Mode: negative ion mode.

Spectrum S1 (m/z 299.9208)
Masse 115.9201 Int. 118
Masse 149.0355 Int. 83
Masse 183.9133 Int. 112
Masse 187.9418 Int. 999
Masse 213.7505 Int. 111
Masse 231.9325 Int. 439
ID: Likely inorganic or metal-containing ion. Confidence 0.80. It comes off at 21.7 min. Energy setting: 25.

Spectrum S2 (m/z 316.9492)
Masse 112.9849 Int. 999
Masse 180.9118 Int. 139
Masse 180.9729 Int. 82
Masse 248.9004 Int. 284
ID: Likely inorganic or metal-containing ion. Confidence 0.80. It comes off at 21.7 min. Energy setting: 25.

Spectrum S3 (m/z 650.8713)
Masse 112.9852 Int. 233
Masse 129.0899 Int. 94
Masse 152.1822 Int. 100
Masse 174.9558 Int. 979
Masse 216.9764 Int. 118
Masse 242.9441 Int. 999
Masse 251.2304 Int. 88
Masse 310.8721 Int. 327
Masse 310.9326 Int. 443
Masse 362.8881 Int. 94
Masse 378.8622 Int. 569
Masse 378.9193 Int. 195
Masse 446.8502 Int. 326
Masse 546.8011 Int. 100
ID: Likely inorganic or metal-containing ion. Confidence 0.80. It comes off at 21.7 min. Energy setting: 25.

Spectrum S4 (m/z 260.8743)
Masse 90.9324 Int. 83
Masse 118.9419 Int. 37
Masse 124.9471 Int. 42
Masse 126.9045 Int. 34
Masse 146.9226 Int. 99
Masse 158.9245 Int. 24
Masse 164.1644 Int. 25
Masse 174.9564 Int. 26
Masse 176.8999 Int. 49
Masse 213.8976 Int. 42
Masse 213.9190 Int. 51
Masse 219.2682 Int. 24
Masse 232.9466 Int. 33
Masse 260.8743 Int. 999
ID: Likely inorganic or metal-containing ion. Confidence 0.80. It comes off at 21.7 min. Energy setting: 25.

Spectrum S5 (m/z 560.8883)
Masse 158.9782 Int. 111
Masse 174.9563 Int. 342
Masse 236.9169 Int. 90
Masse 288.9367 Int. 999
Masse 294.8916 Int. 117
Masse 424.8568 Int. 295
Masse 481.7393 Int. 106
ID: Likely inorganic or metal-containing ion. Confidence 0.80. It comes off at 21.7 min. Energy setting: 25.

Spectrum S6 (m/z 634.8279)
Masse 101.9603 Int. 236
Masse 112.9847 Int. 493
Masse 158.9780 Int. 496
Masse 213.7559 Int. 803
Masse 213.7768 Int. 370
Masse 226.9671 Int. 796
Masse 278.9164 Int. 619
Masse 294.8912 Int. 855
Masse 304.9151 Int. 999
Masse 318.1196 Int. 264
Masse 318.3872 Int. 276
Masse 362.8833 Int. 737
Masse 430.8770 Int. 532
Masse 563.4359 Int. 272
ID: Likely inorganic or metal-containing ion. Confidence 0.65. It comes off at 21.7 min. Energy setting: 25.

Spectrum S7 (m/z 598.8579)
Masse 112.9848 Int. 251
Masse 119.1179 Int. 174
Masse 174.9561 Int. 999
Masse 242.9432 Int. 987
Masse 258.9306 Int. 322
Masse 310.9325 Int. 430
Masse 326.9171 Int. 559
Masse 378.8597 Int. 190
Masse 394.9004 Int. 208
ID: Likely inorganic or metal-containing ion. Confidence 0.80. It comes off at 21.7 min. Energy setting: 25.

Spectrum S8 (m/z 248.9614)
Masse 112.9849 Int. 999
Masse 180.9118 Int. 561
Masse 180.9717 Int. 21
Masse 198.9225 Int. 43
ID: Likely inorganic or metal-containing ion. A better scan would help confirm this. Confidence 0.78. It comes off at 21.7 min. Energy setting: 25.

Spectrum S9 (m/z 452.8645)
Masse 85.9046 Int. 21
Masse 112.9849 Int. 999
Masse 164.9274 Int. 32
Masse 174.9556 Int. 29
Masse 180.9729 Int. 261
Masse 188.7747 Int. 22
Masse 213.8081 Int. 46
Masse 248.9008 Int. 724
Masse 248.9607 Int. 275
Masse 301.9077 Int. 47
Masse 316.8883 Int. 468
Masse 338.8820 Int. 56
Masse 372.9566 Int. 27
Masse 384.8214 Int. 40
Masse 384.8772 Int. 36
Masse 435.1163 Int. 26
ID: Likely inorganic or metal-containing ion. Confidence 0.80. The spectrum may be mixed. It comes off at 21.7 min. Energy setting: 25.

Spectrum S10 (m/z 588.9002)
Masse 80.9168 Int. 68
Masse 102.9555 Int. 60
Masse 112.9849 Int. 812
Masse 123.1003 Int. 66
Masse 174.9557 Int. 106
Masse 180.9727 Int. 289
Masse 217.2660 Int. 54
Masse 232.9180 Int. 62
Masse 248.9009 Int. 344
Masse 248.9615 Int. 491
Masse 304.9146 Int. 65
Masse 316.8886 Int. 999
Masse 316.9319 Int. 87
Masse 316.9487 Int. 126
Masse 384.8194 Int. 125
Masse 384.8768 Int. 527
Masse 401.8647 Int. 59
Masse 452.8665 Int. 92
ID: Likely inorganic or metal-containing ion. Confidence 0.80. It comes off at 21.7 min. Energy setting: 25.

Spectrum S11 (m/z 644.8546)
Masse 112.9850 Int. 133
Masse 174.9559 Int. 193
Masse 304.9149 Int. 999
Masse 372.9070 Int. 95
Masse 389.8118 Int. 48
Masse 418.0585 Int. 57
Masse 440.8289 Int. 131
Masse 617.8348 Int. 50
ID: Likely inorganic or metal-containing ion. Confidence 0.80. It comes off at 21.7 min. Energy setting: 25.

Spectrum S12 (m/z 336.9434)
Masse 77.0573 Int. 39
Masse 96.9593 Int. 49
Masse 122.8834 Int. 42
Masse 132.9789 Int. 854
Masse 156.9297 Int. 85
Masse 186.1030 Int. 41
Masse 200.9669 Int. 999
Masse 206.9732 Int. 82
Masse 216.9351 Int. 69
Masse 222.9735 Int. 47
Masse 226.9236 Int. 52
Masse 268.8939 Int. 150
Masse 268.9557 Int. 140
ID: Likely inorganic or metal-containing ion. Confidence 0.80. It comes off at 21.7 min. Energy setting: 25.

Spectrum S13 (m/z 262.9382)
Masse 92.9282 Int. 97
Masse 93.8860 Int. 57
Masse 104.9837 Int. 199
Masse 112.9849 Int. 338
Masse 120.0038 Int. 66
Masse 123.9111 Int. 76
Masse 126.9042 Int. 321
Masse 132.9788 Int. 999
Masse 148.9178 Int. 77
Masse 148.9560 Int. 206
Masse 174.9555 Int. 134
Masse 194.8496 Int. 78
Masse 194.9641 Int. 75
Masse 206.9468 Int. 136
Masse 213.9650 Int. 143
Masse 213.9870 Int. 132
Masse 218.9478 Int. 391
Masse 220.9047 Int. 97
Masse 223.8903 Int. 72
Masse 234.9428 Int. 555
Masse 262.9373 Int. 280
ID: Likely inorganic or metal-containing ion. Confidence 0.80. It comes off at 21.7 min. Energy setting: 25.

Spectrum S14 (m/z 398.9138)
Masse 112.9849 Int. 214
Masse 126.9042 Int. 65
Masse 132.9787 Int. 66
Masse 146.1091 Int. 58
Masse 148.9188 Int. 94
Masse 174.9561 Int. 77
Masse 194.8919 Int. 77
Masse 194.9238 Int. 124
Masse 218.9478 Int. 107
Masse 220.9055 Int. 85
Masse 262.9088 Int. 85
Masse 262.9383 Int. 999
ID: Likely inorganic or metal-containing ion. Confidence 0.80. It comes off at 21.7 min. Energy setting: 25.

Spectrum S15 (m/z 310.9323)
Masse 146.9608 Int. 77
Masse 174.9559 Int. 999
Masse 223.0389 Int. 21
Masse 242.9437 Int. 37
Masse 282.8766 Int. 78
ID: Likely inorganic or metal-containing ion. Confidence 0.80. It comes off at 21.8 min. Energy setting: 25.

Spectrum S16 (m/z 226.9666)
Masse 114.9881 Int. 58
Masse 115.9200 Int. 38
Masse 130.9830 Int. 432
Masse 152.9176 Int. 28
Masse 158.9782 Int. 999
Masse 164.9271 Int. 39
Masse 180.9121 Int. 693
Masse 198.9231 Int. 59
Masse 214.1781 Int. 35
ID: Likely inorganic or metal-containing ion. Confidence 0.80. It comes off at 21.8 min. Energy setting: 25.

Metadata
Organism or sample type: Homo sapiens
Acquired on: ABI Sciex 6600 TripleTOF
Strain: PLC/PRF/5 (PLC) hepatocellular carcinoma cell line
Genotype: wild type
Material: Cultured cells
Sample: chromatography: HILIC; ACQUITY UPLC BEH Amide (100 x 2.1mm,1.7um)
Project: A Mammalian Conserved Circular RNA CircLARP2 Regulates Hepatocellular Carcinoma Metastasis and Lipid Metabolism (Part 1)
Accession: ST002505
